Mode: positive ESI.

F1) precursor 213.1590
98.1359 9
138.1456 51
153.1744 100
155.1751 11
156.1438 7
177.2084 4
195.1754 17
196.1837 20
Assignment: Ion formula C11H21N2O2+; adduct and structure open. A better scan would help confirm this. Much of the strong signal is not assigned to this ion. tR 2761 s.

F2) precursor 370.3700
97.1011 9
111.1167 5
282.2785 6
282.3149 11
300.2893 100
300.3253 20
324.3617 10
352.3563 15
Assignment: Small ions: 111.1167 C8H15+, 97.1011 C7H13+. tR 2704 s.

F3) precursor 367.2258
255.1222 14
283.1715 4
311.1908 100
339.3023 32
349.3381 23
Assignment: Ion formula C24H31O3+; adduct and structure open. A better scan would help confirm this. Much of the strong signal is not assigned to this ion. tR 2712 s.

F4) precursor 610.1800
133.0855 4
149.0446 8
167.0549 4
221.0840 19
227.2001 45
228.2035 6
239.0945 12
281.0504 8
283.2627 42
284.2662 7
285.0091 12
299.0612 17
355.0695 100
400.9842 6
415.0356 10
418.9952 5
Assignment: Reads as siloxane background ion. Confidence 0.95. tR 2702 s.

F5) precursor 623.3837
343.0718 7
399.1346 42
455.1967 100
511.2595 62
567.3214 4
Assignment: Formula candidates: C38H56O5P+ (score 0.13, explains 100%). tR 2726 s.

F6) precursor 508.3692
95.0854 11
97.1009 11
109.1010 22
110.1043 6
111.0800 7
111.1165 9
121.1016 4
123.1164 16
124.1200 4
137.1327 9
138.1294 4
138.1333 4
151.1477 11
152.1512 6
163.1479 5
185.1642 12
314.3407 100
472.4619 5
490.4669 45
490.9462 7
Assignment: Small ions: 163.1479 C12H19+, 151.1477 C11H19+, 137.1327 C10H17+, 123.1164 C9H15+, 111.1165 C8H15+, 109.1010 C8H13+, 97.1009 C7H13+, 95.0854 C7H11+. tR 2676 s.

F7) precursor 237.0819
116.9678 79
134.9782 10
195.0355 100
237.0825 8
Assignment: Likely calcium adduct ion: CaC8H21O3S+. Confidence 0.93. tR 2699 s.

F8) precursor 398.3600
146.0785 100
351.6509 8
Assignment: Tentative composition C24H48NO3+. Much of the strong signal is not assigned to this ion. tR 2675 s.

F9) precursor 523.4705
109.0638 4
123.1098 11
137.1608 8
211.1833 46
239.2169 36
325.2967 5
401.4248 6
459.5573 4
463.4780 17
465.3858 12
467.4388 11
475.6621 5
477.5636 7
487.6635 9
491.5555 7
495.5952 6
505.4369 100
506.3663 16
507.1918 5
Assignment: Ion formula C33H63O4+; adduct and structure open. A better scan would help confirm this. Much of the strong signal is not assigned to this ion. tR 2661 s.

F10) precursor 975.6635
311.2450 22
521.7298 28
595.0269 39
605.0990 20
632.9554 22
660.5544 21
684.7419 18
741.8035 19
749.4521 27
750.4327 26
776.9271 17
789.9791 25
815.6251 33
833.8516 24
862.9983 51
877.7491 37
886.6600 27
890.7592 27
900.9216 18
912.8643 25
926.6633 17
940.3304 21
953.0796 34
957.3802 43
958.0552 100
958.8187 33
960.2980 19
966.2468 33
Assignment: Tentative composition C58H91N2O10+. Another ion of the same compound would help confirm this. Much of the strong signal is not assigned to this ion. tR 2621 s.

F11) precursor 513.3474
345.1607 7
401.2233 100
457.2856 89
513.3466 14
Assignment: Tentative composition C32H50O3P+. Confidence 0.72. tR 2713 s.
Possible structures for C32H49O3P [M+H]+ (probability): CC(C)COp1oc2c(C(C)(C)C)cc(C(C)(C)C)cc2c2cc(C(C)(C)C)cc(C(C)(C)C)c2o1, p=12% | CCCCOp1oc2c(C(C)(C)C)cc(C(C)(C)C)cc2c2cc(C(C)(C)C)cc(C(C)(C)C)c2o1 (in silico), p=8% | CC(C)COp1oc2c(CC(C)C)cc(CC(C)C)cc2c2cc(CC(C)C)cc(CC(C)C)c2o1, p=4% | none of these, p=76%
Peak formulas, by exact mass: 513.3466 C32H50O3P+ (precursor) | 457.2856 C28H42O3P+ (loss of C4H8) | 401.2233 C24H34O3P+ | 345.1607 C20H26O3P+

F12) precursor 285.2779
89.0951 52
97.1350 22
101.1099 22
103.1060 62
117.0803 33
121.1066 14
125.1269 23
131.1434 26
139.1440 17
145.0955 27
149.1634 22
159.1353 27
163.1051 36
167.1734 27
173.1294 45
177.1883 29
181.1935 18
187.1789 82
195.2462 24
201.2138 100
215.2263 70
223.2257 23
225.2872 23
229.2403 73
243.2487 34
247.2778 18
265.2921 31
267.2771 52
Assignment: Tentative composition C18H37O2+. Much of the strong signal is not assigned to this ion. tR 2691 s.

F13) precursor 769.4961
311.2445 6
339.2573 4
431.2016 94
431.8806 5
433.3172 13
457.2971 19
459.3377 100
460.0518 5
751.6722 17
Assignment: Tentative composition C40H75NaO10P+. Another ion of the same compound would help confirm this. Confidence 0.65. tR 2717 s.
Peak formulas, by exact mass: 431.2016 C17H36O10P+

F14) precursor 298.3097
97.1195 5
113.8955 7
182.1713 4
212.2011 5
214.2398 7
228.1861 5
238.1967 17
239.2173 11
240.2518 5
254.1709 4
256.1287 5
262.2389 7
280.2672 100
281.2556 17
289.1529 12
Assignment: Tentative composition C19H40NO+. tR 2671 s.

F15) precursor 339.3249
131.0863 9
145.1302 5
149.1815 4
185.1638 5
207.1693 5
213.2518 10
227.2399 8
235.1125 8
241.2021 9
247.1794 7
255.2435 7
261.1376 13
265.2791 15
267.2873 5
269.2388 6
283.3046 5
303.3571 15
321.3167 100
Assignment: Ion formula C22H43O2+; adduct and structure open. tR 2682 s.

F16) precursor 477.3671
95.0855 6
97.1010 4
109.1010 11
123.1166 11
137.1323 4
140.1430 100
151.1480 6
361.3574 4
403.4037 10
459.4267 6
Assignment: Small ions: 151.1480 C11H19+, 140.1430 C9H18N+, 123.1166 C9H15+, 109.1010 C8H13+, 95.0855 C7H11+. Formula candidates: C28H49N2O4+ (score 0.45, explains 85%). tR 2615 s.

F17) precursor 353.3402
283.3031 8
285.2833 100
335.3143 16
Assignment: Ion formula C23H45O2+; adduct and structure open. A better scan would help confirm this. Much of the strong signal is not assigned to this ion. tR 2749 s.

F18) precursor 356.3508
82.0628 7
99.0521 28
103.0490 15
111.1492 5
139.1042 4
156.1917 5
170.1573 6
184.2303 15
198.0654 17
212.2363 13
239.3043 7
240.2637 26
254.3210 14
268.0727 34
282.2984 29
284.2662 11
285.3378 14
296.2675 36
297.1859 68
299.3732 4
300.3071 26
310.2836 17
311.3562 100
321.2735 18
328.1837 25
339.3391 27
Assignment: Ion formula C22H46NO2+; adduct and structure open. tR 2634 s.

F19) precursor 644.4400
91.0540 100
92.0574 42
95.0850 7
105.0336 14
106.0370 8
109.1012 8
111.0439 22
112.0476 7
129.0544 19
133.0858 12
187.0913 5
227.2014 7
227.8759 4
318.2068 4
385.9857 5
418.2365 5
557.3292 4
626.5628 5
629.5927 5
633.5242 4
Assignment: Small ions: 109.1012 C8H13+, 95.0850 C7H11+, 91.0540 C7H7+. tR 2759 s.

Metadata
Sample origin: Homo sapiens
Instrument: LTQ Orbitrap Velos
Preparation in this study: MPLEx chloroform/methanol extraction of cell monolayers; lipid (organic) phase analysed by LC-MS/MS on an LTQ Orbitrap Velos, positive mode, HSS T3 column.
Sample: method: lipidomics LC-MS/MS positive mode, HSS T3 column, LTQ Orbitrap Velos; time: 48 h; material: primary human airway epithelial cells; treatment: mock infection
Data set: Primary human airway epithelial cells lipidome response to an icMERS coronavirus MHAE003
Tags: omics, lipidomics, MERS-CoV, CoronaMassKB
